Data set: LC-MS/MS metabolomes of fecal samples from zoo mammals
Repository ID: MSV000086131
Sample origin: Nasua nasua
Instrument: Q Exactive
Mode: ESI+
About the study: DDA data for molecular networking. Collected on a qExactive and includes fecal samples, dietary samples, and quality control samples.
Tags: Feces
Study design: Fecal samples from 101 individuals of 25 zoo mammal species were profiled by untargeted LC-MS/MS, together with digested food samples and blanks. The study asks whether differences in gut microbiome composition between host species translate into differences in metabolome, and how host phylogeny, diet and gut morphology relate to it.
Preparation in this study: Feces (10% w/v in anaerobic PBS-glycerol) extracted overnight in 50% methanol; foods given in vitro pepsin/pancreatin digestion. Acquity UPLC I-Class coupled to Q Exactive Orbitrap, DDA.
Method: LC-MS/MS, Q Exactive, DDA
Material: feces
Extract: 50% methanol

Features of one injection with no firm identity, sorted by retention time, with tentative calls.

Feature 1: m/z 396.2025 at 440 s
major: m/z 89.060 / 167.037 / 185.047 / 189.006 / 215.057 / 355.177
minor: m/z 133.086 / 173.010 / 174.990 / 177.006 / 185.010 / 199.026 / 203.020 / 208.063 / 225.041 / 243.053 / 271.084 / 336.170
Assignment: Low-mass fragments fit 133.086 C6H13O3+, 89.060 C4H9O2+. No formula scored well. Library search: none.

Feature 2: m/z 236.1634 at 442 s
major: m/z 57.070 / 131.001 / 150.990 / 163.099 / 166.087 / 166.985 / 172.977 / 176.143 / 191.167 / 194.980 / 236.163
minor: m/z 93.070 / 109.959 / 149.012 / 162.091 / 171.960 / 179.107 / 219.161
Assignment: Best ion formula, uncertain: C14H22NO2+.

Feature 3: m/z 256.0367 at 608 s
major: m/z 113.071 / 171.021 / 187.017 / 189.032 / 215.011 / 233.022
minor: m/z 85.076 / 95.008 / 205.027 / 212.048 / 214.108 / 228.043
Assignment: Losses from the precursor: CO2 to 212.048. Low-mass fragments fit 113.071 C5H9N2O+. No formula scored well. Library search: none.

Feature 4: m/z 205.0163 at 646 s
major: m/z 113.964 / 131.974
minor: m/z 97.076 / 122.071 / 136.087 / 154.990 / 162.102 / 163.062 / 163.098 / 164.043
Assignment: Likely inorganic or metal-containing ion. (p = 0.80)

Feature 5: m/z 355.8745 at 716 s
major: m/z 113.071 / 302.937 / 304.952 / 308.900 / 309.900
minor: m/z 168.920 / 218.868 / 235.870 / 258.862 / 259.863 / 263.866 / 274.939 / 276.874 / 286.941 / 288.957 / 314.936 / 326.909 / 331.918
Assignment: Likely inorganic or metal-containing ion. (p = 0.65)

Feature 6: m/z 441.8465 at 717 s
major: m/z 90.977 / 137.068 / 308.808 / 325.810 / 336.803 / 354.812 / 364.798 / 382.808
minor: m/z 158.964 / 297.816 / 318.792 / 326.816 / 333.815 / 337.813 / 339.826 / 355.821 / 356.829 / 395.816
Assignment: Likely inorganic or metal-containing ion. (p = 0.65)

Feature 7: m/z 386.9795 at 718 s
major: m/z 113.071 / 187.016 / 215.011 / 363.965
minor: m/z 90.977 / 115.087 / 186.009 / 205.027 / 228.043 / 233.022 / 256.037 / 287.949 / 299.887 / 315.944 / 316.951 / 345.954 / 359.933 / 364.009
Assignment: Low-mass fragments fit 115.087 C5H11N2O+, 113.071 C5H9N2O+. No formula scored well. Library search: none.
